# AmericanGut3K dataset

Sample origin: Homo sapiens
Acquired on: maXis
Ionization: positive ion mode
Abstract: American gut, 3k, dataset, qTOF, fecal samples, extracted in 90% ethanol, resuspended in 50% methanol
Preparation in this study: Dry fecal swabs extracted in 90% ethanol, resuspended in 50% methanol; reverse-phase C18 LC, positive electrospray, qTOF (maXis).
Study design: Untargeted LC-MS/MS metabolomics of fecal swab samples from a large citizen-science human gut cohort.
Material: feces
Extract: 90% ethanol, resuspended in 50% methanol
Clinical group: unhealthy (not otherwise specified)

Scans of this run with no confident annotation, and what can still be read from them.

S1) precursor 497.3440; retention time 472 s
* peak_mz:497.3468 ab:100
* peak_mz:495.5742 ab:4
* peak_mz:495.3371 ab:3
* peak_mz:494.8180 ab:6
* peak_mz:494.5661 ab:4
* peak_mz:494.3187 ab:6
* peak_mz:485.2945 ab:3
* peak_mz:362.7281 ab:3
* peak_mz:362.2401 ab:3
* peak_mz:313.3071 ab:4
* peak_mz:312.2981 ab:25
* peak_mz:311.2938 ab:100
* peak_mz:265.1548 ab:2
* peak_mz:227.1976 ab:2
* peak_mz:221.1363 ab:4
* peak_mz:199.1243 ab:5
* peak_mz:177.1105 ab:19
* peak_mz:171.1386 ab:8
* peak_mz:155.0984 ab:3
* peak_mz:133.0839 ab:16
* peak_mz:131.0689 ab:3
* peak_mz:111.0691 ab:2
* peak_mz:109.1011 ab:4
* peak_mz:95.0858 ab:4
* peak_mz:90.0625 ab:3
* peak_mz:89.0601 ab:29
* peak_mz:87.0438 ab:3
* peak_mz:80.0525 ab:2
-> Tentative composition C26H50NaO7+.
Peak formulas, by exact mass: 497.3468 precursor | 313.3071 C20H41O2+ | 311.2938 C20H39O2+ | 171.1386 C10H19O2+ | 109.1011 C8H13+

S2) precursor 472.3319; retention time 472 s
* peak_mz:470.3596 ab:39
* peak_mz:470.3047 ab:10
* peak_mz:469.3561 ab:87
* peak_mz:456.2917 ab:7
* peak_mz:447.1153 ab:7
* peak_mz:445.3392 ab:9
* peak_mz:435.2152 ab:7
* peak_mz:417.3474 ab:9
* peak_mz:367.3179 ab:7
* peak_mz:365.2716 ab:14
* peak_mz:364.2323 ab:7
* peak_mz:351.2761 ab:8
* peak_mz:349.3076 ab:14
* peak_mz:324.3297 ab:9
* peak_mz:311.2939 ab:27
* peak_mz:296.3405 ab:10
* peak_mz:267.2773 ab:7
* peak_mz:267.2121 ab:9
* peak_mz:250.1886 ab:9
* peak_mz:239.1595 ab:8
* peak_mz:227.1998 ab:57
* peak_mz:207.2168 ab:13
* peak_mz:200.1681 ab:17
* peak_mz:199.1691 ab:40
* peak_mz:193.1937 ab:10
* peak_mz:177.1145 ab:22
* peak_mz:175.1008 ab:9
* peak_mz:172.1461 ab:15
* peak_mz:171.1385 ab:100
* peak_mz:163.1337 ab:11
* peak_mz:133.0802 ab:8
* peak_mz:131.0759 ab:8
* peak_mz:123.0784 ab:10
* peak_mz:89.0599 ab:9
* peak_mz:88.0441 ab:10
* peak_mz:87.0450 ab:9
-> Small ions: 171.1385 C10H19O2+, 89.0599 C4H9O2+, 87.0450 C4H7O2+. No confident formula. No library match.

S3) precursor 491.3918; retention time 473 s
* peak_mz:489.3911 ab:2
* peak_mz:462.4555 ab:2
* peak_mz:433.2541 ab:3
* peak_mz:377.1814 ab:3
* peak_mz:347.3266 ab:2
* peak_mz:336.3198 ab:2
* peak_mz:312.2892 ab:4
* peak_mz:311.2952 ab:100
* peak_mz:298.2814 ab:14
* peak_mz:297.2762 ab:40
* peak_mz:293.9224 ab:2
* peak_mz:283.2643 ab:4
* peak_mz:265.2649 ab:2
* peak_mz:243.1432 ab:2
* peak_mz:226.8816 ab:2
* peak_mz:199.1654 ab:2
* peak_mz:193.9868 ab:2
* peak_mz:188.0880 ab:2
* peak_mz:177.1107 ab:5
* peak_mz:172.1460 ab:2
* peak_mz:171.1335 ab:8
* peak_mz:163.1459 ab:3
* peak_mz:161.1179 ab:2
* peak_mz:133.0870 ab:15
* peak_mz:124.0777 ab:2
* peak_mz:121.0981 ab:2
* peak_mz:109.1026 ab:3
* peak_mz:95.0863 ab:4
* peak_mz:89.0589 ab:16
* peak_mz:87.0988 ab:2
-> Tentative composition C27H55O7+.
Candidates for C27H54O7 [M+H]+, with the chance of each: 2-[2,3-bis(2-hydroxyethoxy)propoxy]ethyl octadecanoate, CCCCCCCCCCCCCCCCCC(=O)OCCOCC(COCCO)OCCO 8% | CCCCCCCCCCCCCCCCCC(=O)OCCOCC(O)COCCOCCO (in silico) 4% | other 88%
Peak formulas, by exact mass: 311.2952 C20H39O2+ | 297.2762 C19H37O2+

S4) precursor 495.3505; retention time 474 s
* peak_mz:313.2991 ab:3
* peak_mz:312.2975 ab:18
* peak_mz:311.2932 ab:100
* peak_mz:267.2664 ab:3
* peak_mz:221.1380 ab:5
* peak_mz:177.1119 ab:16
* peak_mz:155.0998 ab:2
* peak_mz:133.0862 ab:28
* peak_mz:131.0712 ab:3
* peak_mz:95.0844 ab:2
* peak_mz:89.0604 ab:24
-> Tentative composition C24H52N2O6P+. This scan alone may not settle the call.
Peak formulas, by exact mass: 311.2932 C20H39O2+

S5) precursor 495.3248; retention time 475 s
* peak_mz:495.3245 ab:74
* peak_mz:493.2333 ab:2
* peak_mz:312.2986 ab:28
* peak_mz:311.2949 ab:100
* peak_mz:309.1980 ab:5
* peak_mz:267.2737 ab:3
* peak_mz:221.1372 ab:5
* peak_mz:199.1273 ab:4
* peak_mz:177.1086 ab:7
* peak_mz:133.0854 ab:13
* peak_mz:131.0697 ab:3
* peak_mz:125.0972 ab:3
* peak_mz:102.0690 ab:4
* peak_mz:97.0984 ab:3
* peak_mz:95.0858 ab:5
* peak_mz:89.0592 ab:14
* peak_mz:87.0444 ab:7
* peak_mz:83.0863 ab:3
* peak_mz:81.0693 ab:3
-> Tentative composition C26H48NaO7+. This ion alone may not settle the call.
Peak formulas, by exact mass: 495.3245 precursor | 311.2949 C20H39O2+ | 95.0858 C7H11+ | 87.0444 C4H7O2+

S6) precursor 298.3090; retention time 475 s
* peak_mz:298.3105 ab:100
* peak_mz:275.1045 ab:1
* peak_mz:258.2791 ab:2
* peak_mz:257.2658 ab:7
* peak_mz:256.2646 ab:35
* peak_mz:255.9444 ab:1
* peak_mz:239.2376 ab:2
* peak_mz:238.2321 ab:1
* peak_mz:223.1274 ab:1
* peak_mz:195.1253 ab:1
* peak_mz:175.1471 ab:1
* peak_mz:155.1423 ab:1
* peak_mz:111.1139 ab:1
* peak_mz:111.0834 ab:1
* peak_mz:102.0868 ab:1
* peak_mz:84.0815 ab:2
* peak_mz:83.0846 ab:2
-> Ion C19H40NO+, likely [M+H]+ of C19H39NO; structure open.
Peak formulas, by exact mass: 298.3105 precursor | 258.2791 C16H36NO+ | 256.2646 C16H34NO+ | 239.2376 C16H31O+ | 84.0815 C5H10N+ | 83.0846 C6H11+

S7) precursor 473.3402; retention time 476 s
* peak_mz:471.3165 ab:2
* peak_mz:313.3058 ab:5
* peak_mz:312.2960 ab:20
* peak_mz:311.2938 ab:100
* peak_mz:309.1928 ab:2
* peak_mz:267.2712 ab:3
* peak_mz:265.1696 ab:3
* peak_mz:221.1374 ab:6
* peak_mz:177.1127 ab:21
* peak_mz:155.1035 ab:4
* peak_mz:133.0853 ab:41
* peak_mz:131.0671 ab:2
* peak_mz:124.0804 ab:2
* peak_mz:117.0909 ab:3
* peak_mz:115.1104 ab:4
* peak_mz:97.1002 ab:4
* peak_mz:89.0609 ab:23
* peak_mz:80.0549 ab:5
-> Tentative composition C28H45N2O4+. This scan alone may not settle the call.
Peak formulas, by exact mass: 311.2938 C20H39O2+ | 115.1104 C7H15O+

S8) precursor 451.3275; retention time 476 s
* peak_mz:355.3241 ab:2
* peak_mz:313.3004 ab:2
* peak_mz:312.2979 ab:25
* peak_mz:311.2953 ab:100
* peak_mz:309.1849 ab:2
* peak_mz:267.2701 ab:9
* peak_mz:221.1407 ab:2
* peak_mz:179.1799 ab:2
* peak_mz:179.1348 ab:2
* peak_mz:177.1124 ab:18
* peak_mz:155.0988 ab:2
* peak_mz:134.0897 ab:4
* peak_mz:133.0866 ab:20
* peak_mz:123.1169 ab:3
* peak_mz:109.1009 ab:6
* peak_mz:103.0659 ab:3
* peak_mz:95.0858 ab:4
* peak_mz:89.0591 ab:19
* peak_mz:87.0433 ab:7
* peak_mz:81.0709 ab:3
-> Small ions: 109.1009 C8H13+, 89.0591 C4H9O2+, 87.0433 C4H7O2+. Often a marker: 89.0591 (polyethylene glycol unit); isomers are possible. No confident formula. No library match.

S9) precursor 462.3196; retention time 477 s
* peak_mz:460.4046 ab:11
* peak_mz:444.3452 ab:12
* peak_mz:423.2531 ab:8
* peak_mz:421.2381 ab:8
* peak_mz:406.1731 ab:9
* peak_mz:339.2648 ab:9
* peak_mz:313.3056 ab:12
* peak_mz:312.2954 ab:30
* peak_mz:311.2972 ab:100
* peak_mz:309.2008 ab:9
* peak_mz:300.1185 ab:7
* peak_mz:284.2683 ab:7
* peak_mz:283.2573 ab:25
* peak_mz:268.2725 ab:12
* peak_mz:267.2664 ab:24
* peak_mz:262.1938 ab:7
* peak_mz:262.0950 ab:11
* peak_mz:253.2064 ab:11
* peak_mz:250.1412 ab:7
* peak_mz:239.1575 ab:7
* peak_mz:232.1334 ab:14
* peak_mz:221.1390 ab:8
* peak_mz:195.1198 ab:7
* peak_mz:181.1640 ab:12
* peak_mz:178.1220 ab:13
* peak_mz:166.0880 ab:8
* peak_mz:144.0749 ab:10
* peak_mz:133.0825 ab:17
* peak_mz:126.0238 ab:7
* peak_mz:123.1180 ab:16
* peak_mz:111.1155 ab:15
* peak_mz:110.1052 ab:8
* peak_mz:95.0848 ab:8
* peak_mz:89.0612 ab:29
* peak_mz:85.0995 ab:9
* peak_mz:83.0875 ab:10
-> Tentative composition C27H44NO5+.

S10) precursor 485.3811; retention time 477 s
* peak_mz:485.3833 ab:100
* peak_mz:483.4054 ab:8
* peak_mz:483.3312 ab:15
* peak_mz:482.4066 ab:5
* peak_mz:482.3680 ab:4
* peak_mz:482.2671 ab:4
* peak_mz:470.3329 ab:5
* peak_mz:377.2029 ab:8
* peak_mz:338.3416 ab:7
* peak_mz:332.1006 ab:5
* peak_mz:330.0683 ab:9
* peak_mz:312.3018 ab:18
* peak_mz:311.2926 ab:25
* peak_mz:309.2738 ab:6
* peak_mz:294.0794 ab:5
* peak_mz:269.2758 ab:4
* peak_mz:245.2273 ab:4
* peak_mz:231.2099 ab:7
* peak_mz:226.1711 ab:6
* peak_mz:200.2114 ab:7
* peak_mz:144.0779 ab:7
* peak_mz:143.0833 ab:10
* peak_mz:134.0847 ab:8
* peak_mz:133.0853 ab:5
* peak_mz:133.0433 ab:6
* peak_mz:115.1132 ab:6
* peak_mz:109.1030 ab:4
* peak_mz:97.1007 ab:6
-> Tentative composition C28H53O6+. This scan alone may not settle the call.

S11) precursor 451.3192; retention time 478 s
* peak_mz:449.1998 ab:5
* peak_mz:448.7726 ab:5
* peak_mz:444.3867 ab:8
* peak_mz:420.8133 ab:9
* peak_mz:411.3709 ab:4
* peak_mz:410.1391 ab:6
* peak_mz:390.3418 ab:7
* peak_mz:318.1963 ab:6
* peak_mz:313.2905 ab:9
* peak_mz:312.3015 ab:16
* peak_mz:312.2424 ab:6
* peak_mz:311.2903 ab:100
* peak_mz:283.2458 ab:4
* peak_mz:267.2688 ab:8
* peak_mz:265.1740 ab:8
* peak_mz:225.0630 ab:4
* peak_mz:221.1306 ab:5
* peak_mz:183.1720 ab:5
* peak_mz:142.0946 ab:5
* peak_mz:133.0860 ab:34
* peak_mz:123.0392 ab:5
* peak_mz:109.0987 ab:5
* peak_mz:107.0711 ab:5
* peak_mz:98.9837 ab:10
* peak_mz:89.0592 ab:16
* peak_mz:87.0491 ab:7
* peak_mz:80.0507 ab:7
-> Tentative composition C28H44NaO3+. This ion alone may not settle the call.

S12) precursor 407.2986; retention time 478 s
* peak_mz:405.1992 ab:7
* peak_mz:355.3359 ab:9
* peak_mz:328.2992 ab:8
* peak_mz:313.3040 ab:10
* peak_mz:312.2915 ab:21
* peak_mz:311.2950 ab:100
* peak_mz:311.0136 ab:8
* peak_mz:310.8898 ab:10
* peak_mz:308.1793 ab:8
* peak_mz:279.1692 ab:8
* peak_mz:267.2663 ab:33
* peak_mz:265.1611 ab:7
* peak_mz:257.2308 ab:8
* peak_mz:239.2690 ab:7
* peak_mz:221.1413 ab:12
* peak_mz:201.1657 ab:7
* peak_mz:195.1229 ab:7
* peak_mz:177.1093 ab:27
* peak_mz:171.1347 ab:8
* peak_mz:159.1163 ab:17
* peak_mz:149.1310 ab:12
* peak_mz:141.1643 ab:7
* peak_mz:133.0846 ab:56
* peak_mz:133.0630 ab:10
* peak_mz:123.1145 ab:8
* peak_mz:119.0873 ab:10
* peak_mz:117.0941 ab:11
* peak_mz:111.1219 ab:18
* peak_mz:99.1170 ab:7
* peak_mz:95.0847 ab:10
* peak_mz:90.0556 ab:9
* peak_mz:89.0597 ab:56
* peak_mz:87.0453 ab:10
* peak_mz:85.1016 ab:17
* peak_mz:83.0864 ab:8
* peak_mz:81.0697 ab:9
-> Tentative composition C21H43O7+. This scan alone may not settle the call.
Peak formulas, by exact mass: 311.2950 C20H39O2+ | 267.2663 C18H35O+ | 195.1229 C8H19O5+ | 159.1163 C12H15+ | 149.1310 C11H17+ | 141.1643 C10H21+ | 133.0846 C6H13O3+ | 99.1170 C7H15+ | 95.0847 C7H11+ | 89.0597 C4H9O2+ | 85.1016 C6H13+ | 83.0864 C6H11+ | 81.0697 C6H9+

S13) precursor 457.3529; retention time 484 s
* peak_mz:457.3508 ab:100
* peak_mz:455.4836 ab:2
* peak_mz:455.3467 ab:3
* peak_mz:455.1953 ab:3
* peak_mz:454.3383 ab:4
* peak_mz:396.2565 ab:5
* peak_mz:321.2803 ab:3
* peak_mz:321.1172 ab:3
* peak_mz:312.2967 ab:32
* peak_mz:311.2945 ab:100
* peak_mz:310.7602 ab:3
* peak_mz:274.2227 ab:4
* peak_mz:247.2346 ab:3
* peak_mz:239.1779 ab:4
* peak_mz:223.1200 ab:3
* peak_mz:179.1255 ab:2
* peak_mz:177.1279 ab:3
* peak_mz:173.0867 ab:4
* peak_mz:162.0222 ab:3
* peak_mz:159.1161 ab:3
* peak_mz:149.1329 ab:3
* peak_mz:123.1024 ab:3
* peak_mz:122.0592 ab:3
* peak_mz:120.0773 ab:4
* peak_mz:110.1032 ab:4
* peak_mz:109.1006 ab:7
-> Tentative composition C26H49O6+. This scan alone may not settle the call.
Peak formulas, by exact mass: 457.3508 precursor | 311.2945 C20H39O2+ | 239.1779 C18H23+ | 109.1006 C8H13+

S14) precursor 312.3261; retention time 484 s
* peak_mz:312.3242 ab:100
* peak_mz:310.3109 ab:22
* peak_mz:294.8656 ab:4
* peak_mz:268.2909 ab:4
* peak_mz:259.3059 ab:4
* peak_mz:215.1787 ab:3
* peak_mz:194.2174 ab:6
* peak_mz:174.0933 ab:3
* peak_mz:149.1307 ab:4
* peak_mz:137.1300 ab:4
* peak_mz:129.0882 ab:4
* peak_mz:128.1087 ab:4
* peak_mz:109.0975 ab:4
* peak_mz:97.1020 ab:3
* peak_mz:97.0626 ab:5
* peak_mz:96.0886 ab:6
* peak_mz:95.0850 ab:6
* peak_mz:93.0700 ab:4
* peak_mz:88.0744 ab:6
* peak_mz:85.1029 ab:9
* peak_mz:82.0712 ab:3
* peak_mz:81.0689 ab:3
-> Tentative composition C20H42NO+.

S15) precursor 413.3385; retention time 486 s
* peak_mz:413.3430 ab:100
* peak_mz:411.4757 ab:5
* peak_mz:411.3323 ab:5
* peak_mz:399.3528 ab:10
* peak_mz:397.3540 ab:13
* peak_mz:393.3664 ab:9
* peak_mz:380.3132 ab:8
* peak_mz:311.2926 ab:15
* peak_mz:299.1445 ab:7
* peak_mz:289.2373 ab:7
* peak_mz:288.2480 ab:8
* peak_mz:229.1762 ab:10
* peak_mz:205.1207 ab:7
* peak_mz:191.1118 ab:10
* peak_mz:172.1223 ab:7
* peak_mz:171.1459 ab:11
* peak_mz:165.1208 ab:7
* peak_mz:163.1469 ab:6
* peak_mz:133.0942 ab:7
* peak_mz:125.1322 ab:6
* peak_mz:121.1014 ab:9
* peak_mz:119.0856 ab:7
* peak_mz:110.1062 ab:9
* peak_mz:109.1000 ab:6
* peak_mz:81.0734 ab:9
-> Composition C28H45O2+; not identified further. This scan alone may not settle the call.
